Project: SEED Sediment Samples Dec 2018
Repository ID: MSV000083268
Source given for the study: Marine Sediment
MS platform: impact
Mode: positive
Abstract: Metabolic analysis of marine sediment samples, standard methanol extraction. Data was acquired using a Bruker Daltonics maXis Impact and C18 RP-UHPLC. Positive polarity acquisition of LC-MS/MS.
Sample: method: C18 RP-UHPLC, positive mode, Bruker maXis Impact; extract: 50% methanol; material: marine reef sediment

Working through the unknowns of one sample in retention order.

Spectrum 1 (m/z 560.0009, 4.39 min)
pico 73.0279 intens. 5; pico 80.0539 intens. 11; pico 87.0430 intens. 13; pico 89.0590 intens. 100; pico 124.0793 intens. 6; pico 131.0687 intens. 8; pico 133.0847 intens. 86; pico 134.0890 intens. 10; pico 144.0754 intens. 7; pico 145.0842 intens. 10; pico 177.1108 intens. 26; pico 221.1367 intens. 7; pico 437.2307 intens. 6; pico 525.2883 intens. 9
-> By mass alone: 89.0590 C4H9O2+, 73.0279 C3H5O2+.

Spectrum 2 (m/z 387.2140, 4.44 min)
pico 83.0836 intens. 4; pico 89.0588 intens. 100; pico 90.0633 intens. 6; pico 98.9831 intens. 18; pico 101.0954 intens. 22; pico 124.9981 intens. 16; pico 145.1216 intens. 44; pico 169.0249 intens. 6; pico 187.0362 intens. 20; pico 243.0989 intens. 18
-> [M+H]+ of C16H35O8P, probably bis[2-(2-butoxyethoxy)ethyl] hydrogen phosphate, CCCCOCCOCCOP(=O)(O)OCCOCCOCCCC. Likely class: Organic phosphoric acids and derivatives.
Peak assignments: 89.0588: C4H9O2+; 98.9831: H4O4P+; 101.0954: C6H13O+ from *CCOCCCC; 145.1216: C8H17O2+ from *CCOCCOCCCC; 169.0249: C4H10O5P+; 187.0362: C4H12O6P+; 243.0989: C8H20O6P+ from *OP(=O)(O)OCCOCCOCCCC
Possible structures for C16H35O8P [M+H]+ (probability): bis[2-(2-butoxyethoxy)ethyl] hydrogen phosphate, CCCCOCCOCCOP(=O)(O)OCCOCCOCCCC 0.70; not listed 0.30

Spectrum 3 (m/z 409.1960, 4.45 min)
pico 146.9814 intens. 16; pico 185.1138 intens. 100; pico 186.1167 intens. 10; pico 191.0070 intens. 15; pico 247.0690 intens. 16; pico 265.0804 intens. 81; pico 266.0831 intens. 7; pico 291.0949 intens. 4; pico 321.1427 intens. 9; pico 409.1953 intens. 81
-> Tentatively bis[2-(2-butoxyethoxy)ethyl] hydrogen phosphate, CCCCOCCOCCOP(=O)(O)OCCOCCOCCCC (C16H35O8P, [M+Na]+). Likely class: Organic phosphoric acids and derivatives.
Peak assignments: 146.9814: C2H5NaO4P+; 185.1138: C8H18NaO3+; 191.0070: C4H9NaO5P+; 265.0804: C8H19NaO6P+; 321.1427: C12H27NaO6P+ loss of C4H8O2; 409.1953: C16H35NaO8P+ precursor
Possible structures for C16H35O8P [M+Na]+ (probability): bis[2-(2-butoxyethoxy)ethyl] hydrogen phosphate, CCCCOCCOCCOP(=O)(O)OCCOCCOCCCC 0.69; not listed 0.31

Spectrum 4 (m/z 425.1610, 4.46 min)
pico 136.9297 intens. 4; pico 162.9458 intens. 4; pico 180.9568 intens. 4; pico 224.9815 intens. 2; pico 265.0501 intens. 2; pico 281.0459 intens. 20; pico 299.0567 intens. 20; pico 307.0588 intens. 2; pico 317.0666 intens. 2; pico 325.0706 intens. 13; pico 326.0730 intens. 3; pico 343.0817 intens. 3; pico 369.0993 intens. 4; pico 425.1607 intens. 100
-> Likely metal adduct ion.

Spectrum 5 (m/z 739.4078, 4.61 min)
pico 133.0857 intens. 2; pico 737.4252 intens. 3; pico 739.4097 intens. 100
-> Ion formula C33H64NaO16+; adduct and structure open. Another ion of the same compound would help confirm this.

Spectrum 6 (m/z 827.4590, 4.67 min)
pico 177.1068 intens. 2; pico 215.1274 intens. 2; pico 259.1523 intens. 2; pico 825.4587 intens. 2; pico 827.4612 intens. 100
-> Best ion formula, uncertain: C37H72NaO18+. Another ion of the same compound would help confirm this.

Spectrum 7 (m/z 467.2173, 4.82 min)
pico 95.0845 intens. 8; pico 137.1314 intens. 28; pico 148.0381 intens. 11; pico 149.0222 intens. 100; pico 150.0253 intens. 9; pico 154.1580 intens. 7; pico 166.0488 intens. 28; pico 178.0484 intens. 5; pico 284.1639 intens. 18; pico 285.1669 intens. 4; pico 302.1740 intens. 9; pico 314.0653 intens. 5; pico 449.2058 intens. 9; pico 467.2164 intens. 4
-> Best ion formula, uncertain: C26H31N2O6+. Another ion of the same compound would help confirm this.
Peak assignments: 95.0845: C7H11+; 137.1314: C10H17+; 148.0381: C8H6NO2+; 149.0222: C8H5O3+; 154.1580: C10H20N+; 166.0488: C8H8NO3+; 284.1639: C18H22NO2+; 302.1740: C18H24NO3+; 314.0653: C16H12NO6+; 449.2058: C26H29N2O5+ loss of H2O; 467.2164: C26H31N2O6+ precursor

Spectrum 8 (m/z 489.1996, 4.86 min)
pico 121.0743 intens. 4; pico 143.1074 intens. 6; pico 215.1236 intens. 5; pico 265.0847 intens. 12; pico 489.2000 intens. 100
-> Best ion formula, uncertain: C26H30N2NaO6+. A better scan would help confirm this.
Peak assignments: 121.0743: C5H10N2Na+; 143.1074: C8H15O2+; 265.0847: C17H13O3+; 489.2000: C26H30N2NaO6+ precursor

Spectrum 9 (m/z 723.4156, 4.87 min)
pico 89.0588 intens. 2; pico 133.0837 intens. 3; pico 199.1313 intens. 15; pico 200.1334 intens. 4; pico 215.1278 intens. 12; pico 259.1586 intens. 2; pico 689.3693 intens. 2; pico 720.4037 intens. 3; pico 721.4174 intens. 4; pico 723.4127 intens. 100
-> Best ion formula, uncertain: C35H63O15+. A better scan would help confirm this.

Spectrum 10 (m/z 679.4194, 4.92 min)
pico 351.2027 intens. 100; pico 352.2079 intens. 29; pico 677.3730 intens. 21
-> Best ion formula, uncertain: C40H56N4NaO4+.

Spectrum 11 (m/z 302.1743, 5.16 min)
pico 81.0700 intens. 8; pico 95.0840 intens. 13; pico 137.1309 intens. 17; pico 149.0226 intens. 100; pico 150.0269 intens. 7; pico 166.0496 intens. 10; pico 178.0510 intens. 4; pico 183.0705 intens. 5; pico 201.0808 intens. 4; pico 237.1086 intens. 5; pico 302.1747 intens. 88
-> Candidate ion formulas, none certain: C18H24NO3+ (46% of fragment height). By mass alone: 81.0700 C6H9+.

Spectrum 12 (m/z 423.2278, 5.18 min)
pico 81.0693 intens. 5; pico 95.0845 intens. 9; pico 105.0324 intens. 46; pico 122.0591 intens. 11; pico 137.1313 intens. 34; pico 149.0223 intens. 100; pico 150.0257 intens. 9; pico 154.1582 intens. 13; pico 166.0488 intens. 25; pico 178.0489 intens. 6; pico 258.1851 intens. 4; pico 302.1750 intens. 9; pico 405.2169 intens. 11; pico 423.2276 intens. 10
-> Ion C25H31N2O4+, likely [M+H]+ of C25H30N2O4; structure open. Likely class: Benzene and substituted derivatives. A better scan would help confirm this.
Peak assignments: 81.0693: C6H9+; 95.0845: C7H11+; 105.0324: C7H5O+; 122.0591: C7H8NO+; 137.1313: C10H17+; 149.0223: C8H5O3+; 154.1582: C10H20N+; 166.0488: C8H8NO3+; 178.0489: C9H8NO3+; 258.1851: C17H24NO+; 302.1750: C18H24NO3+; 405.2169: C25H29N2O3+ loss of H2O; 423.2276: C25H31N2O4+ precursor

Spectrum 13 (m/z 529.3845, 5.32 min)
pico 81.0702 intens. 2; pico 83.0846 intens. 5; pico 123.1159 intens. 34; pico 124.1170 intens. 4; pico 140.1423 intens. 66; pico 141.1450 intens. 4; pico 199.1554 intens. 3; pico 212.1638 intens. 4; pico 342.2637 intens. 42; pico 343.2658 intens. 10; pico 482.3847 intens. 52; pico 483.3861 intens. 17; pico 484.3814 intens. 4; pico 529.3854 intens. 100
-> Best ion formula, uncertain: C28H53N2O7+.
Peak assignments: 83.0846: C6H11+; 123.1159: C9H15+; 140.1423: C9H18N+; 212.1638: C12H22NO2+; 342.2637: C19H36NO4+; 529.3854: C28H53N2O7+ precursor

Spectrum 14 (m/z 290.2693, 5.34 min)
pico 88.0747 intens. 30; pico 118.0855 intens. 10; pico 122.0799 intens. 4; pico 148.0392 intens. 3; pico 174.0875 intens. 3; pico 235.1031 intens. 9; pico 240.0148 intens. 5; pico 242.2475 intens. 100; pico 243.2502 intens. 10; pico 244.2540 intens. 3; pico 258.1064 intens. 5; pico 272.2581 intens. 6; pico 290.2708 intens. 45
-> Best ion formula, uncertain: C16H36NO3+.
Peak assignments: 88.0747: C4H10NO+; 118.0855: C5H12NO2+; 242.2475: C15H32NO+ loss of CH4O2; 272.2581: C16H34NO2+ loss of H2O; 290.2708: C16H36NO3+ precursor
Possible structures for C16H36NO3 [M]+ (probability): dodecyl-hydroxy-bis(2-hydroxyethyl)azanium, CCCCCCCCCCCC[N+](O)(CCO)CCO 0.43; not listed 0.57

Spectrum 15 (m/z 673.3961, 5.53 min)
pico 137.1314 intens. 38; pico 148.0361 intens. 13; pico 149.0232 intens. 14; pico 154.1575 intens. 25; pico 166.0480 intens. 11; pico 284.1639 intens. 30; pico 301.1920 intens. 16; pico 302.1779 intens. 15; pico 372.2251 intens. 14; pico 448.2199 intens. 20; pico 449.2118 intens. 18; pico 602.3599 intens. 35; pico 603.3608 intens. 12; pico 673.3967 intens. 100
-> Best ion formula, uncertain: C39H53N4O6+.
Peak assignments: 137.1314: C10H17+; 149.0232: C8H5O3+; 284.1639: C18H22NO2+; 302.1779: C21H22N2+•; 372.2251: C18H32N2O6+•; 673.3967: C39H53N4O6+ precursor

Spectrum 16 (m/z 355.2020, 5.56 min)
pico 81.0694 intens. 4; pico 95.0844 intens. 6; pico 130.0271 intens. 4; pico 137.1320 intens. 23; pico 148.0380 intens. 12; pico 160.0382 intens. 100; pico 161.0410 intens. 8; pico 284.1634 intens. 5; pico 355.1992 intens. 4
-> Best ion formula, uncertain: C21H27N2O3+. A better scan would help confirm this.
Peak assignments: 95.0844: C7H11+; 137.1320: C10H17+; 160.0382: C9H6NO2+; 284.1634: C18H22NO2+ loss of C3H5NO; 355.1992: C21H27N2O3+ precursor

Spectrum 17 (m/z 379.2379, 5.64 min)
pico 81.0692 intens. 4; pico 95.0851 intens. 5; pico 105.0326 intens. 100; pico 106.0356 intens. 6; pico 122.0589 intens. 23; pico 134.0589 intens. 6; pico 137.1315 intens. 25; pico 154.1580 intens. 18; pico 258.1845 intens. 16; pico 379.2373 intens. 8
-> Tentatively N-[(5-benzamido-1,3,3-trimethylcyclohexyl)methyl]benzamide, CC1(C)CC(NC(=O)c2ccccc2)CC(C)(CNC(=O)c2ccccc2)C1 (C24H30N2O2, [M+H]+). Likely class: Benzene and substituted derivatives.
Peak assignments: 95.0851: C7H11+; 105.0326: C7H5O+; 134.0589: C8H8NO+; 137.1315: C10H17+; 154.1580: C10H20N+; 258.1845: C17H24NO+; 379.2373: C24H31N2O2+ precursor
Possible structures for C24H30N2O2 [M+H]+ (probability): N-[(5-benzamido-1,3,3-trimethylcyclohexyl)methyl]benzamide, CC1(C)CC(NC(=O)c2ccccc2)CC(C)(CNC(=O)c2ccccc2)C1 0.65; N-[4-(2-benzamidopropan-2-yl)-1-methylcyclohexyl]benzamide, CC1(NC(=O)c2ccccc2)CCC(C(C)(C)NC(=O)c2ccccc2)CC1 0.04; not listed 0.31

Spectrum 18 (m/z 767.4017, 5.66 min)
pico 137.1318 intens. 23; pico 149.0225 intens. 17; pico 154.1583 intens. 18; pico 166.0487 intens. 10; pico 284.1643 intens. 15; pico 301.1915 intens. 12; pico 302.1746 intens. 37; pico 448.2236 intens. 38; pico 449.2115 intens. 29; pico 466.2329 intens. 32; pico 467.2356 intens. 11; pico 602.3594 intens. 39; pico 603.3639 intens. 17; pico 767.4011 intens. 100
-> Ion C44H55N4O8+, likely [M+H]+ of C44H54N4O8; structure open.
Peak assignments: 137.1318: C10H17+; 149.0225: C8H5O3+; 154.1583: C10H20N+; 284.1643: C18H22NO2+; 301.1915: C18H25N2O2+; 302.1746: C18H24NO3+; 448.2236: C26H30N3O4+; 449.2115: C31H29O3+; 466.2329: C26H32N3O5+; 767.4011: C44H55N4O8+ precursor

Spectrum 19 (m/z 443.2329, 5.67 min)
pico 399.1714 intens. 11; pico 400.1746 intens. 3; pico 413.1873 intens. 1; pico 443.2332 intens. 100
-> Ion formula C28H31N2O3+; adduct and structure open.

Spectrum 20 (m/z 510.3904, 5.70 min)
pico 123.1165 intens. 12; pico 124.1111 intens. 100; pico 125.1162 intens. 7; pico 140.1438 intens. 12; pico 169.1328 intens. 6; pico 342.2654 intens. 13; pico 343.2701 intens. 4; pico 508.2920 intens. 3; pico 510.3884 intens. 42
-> By mass alone: 140.1438 C9H18N+, 123.1165 C9H15+.

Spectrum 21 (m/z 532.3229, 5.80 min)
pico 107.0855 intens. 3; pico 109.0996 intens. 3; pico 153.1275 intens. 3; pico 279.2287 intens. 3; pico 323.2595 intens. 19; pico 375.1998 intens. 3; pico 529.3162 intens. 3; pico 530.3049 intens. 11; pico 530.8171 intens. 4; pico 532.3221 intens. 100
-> By mass alone: 153.1275 C10H17O+, 107.0855 C8H11+.

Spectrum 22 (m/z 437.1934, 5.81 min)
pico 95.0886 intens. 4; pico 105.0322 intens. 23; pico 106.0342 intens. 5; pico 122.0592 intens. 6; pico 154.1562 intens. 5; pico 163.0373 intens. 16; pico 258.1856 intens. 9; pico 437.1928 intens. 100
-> Best ion formula, uncertain: C24H30NaO6+. A better scan would help confirm this.

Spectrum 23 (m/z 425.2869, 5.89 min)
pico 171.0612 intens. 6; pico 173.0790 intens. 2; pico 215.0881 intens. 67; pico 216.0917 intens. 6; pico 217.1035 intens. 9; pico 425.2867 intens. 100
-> Ion C22H42NaO6+, likely [M+Na]+ of C22H42O6; structure open.
Peak assignments: 215.0881: C8H16NaO5+; 217.1035: C8H18NaO5+; 425.2867: C22H42NaO6+ precursor

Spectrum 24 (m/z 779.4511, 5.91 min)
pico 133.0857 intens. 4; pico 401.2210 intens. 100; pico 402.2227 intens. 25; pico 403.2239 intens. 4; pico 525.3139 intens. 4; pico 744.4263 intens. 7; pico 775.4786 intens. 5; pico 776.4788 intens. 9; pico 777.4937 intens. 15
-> Ion C48H60N4NaO4+, likely [2M+Na]+ of C24H30N2O2; structure open. Another ion of the same compound would help confirm this.
Peak assignments: 401.2210: C26H29N2O2+

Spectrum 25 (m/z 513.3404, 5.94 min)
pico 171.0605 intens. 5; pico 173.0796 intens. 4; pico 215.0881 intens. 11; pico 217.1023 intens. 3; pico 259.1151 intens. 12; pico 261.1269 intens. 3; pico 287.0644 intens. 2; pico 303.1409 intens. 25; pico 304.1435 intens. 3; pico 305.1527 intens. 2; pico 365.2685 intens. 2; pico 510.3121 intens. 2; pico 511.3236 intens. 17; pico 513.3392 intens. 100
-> Best ion formula, uncertain: C26H50NaO8+.
Peak assignments: 215.0881: C8H16NaO5+; 259.1151: C10H20NaO6+; 303.1409: C12H24NaO7+; 513.3392: C26H50NaO8+ precursor

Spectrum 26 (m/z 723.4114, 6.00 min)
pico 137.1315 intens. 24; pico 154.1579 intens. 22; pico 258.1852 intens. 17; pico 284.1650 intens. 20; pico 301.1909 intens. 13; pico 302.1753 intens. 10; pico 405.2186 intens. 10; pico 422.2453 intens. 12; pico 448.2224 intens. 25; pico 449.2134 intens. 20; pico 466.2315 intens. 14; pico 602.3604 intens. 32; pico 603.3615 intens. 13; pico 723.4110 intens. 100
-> Ion C43H55N4O6+, likely [M+H]+ of C43H54N4O6; structure open.
Peak assignments: 137.1315: C10H17+; 154.1579: C10H20N+; 258.1852: C17H24NO+; 284.1650: C18H22NO2+; 301.1909: C18H25N2O2+; 302.1753: C18H24NO3+; 405.2186: C28H27N3+•; 448.2224: C26H30N3O4+; 466.2315: C26H32N3O5+; 723.4110: C43H55N4O6+ precursor

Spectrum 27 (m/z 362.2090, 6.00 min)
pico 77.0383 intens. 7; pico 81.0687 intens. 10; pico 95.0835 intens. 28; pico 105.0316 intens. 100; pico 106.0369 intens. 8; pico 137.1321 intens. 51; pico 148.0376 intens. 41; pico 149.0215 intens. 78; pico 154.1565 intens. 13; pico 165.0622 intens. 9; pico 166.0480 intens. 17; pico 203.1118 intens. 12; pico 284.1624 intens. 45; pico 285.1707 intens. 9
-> Losses from the precursor: C6H6 to 284.1624. By mass alone: 137.1321 C10H17+, 77.0383 C6H5+.

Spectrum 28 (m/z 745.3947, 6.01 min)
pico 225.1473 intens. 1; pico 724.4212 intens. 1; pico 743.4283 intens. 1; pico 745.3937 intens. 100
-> Best ion formula, uncertain: C43H54N4NaO6+. Another ion of the same compound would help confirm this.

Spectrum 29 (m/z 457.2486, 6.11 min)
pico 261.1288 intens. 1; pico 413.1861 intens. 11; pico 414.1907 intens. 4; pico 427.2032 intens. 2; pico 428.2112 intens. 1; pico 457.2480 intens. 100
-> Ion formula C29H33N2O3+; adduct and structure open. Likely class: Benzopyrans.
Peak assignments: 413.1861: C26H25N2O3+ loss of C3H8; 457.2480: C29H33N2O3+ precursor
Possible structures (probability): CCN(CC)c1ccc2c(-c3ccccc3C(=O)OC)c3ccc(=[N+](CC)CC)cc-3oc2c1 as [M]+ 0.26; CCN(CC)c1ccc2c(c1)Oc1cc(N(CC)CC)ccc1C21OC(=O)c2cc(C)ccc21 as [M+H]+ 0.04; not listed 0.70
